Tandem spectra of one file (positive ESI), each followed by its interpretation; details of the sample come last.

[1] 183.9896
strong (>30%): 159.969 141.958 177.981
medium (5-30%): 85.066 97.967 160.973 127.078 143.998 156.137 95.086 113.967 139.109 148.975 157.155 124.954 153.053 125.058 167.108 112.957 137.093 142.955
No confident match or formula. RT = 63 s

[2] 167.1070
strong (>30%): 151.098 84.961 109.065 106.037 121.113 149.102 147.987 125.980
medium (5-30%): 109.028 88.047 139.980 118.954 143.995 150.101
Ion formula probably C10H15O2+. A better scan would help confirm this. Much of the strong signal is not assigned to this ion. RT = 77 s

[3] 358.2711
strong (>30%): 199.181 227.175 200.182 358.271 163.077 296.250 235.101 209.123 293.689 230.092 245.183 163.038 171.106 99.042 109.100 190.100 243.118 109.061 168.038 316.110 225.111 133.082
Ion formula probably C18H36N3O4+. A better scan would help confirm this. Much of the strong signal is not assigned to this ion. RT = 188 s

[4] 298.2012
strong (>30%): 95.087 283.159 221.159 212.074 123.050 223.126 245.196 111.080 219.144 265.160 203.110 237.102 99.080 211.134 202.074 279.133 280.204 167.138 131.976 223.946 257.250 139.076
Ion formula probably C16H28NO4+. Much of the strong signal is not assigned to this ion. RT = 209 s

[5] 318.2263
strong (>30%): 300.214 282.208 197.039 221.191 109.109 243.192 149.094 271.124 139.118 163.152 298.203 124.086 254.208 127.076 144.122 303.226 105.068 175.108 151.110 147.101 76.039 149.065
Losses from the precursor: H2O to 300.214. By mass alone: 127.076 C7H11O2+, 76.039 C2H6NO2+. RT = 229 s

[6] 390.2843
strong (>30%): 354.263 [C20H36NO4+] 279.230 [C18H31O2+]
medium (5-30%): 336.253 [C20H34NO3+] 261.222 [C18H29O+] 355.268 372.274 [C20H38NO5+] 373.221 353.201 173.126 230.138 [C11H20NO4+] 95.084 233.242 95.049 [C6H7O+] 280.232 357.240 231.120 355.308 279.170 219.232 349.203 157.082 185.116 [C10H17O3+]
Ion formula probably C20H40NO6+. RT = 239 s.
Structure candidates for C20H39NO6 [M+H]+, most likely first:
  sphingofungin B, CCCCCCC(O)CCCCCCC=CC(O)C(O)C(O)C(N)C(=O)O (13%)
  none of these (87%)

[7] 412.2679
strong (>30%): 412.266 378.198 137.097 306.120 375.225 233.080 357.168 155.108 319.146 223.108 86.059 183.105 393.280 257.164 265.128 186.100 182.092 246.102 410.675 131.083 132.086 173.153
Ion formula probably C20H39NNaO6+. This ion alone may not settle the call. RT = 239 s

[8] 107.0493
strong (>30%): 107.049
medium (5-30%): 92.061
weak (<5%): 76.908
Ion formula probably C7H7O+. May be an in-source fragment. RT = 272 s

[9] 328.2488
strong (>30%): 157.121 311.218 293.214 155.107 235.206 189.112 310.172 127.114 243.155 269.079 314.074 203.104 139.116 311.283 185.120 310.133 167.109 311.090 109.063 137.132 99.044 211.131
By mass alone: 155.107 C9H15O2+, 137.132 C10H17+. RT = 273 s

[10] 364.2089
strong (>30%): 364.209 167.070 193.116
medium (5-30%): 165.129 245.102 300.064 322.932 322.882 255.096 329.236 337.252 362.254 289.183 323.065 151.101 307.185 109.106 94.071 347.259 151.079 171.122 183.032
Ion formula probably C18H31NNaO5+. This ion alone may not settle the call. Much of the strong signal is not assigned to this ion. RT = 277 s

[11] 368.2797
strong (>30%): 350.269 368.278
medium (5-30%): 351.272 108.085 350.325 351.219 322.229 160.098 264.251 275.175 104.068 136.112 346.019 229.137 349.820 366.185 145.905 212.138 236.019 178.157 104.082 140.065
The ion is C21H38NO4+. Much of the strong signal is not assigned to this ion. RT = 292 s

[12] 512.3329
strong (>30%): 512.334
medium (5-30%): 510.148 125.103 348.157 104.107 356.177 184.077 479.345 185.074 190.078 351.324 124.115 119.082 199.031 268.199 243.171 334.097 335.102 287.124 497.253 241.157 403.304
Ion formula probably C24H51NO8P+. The call may need more than this one scan. RT = 336 s

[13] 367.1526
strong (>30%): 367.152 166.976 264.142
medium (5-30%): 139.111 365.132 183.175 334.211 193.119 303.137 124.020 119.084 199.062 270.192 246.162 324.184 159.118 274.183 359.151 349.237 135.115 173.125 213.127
Losses from the precursor: CH2O2 + H2O to 303.137. By mass alone: 159.118 C12H15+. RT = 341 s

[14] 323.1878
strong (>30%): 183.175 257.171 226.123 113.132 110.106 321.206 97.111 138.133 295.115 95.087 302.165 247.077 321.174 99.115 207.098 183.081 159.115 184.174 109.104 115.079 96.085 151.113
By mass alone: 113.132 C8H17+. RT = 343 s

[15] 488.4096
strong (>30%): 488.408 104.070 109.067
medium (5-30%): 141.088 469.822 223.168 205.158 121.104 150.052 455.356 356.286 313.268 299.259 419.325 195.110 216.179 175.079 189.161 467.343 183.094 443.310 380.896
Ion formula probably C31H54NO3+. Much of the strong signal is not assigned to this ion. RT = 445 s

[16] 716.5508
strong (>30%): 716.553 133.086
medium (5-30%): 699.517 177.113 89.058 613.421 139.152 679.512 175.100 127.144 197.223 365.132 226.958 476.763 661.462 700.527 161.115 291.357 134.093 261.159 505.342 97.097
Ion formula probably C36H78NO12+. RT = 450 s

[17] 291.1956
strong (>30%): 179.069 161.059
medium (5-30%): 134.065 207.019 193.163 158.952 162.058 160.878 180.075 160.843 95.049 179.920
The ion is C18H27O3+. A better scan would help confirm this. RT = 450 s

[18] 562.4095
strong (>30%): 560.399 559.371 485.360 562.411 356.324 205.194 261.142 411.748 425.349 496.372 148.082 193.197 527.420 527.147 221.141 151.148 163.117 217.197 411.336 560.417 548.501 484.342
Ion formula probably C33H56NO6+. Much of the strong signal is not assigned to this ion. RT = 473 s

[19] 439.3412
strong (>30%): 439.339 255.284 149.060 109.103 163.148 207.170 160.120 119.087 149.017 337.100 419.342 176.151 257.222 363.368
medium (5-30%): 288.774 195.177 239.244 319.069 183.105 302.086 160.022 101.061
By mass alone: 163.148 C12H19+, 101.061 C5H9O2+. RT = 514 s

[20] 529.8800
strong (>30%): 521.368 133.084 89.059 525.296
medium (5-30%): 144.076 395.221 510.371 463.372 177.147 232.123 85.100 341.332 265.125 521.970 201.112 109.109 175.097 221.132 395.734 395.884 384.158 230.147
By mass alone: 89.059 C4H9O2+, 85.100 C6H13+. RT = 519 s

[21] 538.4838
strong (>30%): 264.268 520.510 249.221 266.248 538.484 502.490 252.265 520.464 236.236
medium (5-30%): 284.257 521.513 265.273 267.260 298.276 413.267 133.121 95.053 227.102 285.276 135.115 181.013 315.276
Ion formula probably C33H64NO4+. Much of the strong signal is not assigned to this ion. RT = 523 s

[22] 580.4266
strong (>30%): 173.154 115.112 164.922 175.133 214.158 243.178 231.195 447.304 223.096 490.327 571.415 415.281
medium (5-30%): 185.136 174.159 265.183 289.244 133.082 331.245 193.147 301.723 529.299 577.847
By mass alone: 173.154 C10H21O2+. RT = 537 s

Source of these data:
Study organism: Homo sapiens
Acquired on: maXis
Preparation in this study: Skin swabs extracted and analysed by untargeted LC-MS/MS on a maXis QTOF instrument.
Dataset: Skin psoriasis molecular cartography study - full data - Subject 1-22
